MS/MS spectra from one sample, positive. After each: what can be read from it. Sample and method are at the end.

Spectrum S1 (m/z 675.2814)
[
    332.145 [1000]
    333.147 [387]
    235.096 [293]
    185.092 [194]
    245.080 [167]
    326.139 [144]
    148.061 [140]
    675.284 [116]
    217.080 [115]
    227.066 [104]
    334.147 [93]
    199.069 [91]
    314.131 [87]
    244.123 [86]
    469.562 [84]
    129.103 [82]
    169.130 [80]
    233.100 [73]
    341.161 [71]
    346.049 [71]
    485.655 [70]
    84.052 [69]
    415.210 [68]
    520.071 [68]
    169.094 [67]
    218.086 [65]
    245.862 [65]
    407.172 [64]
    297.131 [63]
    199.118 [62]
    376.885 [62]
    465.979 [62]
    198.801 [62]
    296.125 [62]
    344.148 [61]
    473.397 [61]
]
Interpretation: C27H43N6O14+; most likely C27H42N6O14 as [M+H]+. No structure assigned. Likely class: Polypeptides. A better scan would help confirm this. Confidence 0.90. Elutes at 2.1 min.

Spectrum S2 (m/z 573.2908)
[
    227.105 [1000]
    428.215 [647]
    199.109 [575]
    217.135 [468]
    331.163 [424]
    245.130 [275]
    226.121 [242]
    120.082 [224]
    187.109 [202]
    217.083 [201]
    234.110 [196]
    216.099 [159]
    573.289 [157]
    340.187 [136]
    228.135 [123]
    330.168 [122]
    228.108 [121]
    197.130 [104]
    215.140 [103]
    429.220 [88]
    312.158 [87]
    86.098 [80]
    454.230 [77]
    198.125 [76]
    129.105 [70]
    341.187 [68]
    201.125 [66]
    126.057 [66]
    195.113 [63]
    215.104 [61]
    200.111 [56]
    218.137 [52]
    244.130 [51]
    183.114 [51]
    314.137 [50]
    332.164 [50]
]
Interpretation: Fragment formulas: 234.110 C8H16N3O5+, 217.135 C13H17N2O+, 216.099 C8H14N3O4+, 199.109 C9H15N2O3+, 187.109 C8H15N2O3+, 120.082 C8H10N+. C24H41N6O10+; most likely C24H40N6O10 as [M+H]+. No structure assigned. Confidence 0.90. Elutes at 2.6 min.

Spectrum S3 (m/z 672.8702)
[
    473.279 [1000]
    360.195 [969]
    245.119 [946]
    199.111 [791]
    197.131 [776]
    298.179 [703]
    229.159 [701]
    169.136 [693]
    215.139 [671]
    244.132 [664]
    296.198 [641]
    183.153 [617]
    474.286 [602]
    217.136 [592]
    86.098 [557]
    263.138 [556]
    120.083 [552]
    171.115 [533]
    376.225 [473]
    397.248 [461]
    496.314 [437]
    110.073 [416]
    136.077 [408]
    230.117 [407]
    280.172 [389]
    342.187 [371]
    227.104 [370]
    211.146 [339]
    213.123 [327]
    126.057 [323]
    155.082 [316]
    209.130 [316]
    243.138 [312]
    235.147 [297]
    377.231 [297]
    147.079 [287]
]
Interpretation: Small ions: 169.136 C9H17N2O+, 126.057 C6H8NO2+, 86.098 C5H12N+. Formula: undetermined. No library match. Elutes at 4.2 min.

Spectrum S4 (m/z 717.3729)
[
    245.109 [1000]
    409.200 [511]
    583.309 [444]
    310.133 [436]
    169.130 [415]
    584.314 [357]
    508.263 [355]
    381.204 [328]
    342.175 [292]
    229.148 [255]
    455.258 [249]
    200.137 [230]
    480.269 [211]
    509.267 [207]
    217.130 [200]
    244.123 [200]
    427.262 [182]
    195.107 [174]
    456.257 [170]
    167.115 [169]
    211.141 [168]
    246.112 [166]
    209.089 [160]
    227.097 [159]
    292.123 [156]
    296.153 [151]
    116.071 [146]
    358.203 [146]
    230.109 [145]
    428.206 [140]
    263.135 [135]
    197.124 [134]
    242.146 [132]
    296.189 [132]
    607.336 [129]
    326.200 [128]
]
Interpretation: Small ions: 116.071 C5H10NO2+. Formula: undetermined. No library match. Elutes at 4.5 min.

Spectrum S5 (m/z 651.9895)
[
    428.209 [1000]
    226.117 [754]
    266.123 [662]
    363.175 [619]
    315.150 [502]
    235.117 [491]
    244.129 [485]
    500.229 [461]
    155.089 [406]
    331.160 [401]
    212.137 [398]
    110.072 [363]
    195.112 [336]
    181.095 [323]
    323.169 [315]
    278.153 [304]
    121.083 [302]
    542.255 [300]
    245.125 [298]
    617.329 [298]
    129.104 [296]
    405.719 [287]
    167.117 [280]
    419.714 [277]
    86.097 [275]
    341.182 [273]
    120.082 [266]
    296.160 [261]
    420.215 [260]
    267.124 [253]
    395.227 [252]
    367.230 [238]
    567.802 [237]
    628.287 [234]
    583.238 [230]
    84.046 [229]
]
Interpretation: Small ions: 86.097 C5H12N+, 84.046 C4H6NO+. Formula: undetermined. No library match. Elutes at 4.7 min.

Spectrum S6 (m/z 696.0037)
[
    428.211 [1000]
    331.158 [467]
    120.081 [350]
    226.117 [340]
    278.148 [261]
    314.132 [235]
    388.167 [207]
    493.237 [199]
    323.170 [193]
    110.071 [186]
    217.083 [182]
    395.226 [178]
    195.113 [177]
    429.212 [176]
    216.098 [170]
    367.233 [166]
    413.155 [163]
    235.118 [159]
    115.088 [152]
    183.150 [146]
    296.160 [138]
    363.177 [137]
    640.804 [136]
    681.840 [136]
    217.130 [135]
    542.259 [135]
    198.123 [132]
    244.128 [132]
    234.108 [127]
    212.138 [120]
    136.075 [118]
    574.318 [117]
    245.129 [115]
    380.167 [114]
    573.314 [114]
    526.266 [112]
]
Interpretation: Small ions: 115.088 C5H11N2O+. Formula: undetermined. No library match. Elutes at 5.0 min.

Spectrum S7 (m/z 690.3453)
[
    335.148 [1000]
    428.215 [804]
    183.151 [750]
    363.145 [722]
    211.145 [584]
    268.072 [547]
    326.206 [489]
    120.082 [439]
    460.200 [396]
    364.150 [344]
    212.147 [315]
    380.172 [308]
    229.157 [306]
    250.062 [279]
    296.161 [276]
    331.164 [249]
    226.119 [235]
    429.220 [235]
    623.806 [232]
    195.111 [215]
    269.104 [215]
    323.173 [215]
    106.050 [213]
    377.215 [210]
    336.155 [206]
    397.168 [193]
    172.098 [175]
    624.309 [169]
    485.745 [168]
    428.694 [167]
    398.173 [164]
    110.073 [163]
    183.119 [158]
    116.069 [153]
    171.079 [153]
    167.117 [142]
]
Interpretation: Small ions: 116.069 C5H10NO2+, 106.050 C3H8NO3+. Formula: undetermined. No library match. Elutes at 5.6 min.

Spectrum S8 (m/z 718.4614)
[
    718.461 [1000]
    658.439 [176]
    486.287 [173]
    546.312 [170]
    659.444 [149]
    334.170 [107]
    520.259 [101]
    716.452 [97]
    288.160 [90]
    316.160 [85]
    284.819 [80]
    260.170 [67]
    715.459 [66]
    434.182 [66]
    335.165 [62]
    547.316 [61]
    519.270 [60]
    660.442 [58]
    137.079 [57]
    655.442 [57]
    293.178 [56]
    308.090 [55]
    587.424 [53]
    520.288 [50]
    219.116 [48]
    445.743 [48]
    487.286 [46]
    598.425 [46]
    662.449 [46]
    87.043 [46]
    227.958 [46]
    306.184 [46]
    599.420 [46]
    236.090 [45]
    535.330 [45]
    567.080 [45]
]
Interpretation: Mass differences fit C2H4O2 to 658.439. Small ions: 87.043 C4H7O2+. Formula: undetermined. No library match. Elutes at 8.7 min.

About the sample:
Source given for the study: environmental samples
Acquired on: maXis
Study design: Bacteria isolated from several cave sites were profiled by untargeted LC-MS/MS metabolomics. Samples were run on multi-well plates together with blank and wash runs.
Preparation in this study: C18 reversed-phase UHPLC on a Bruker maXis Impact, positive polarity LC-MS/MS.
Material: bacterial isolate
Setting: cave
Dataset: Cave Bacteria Metabolic Profiling
Tags: Cave Bacteria
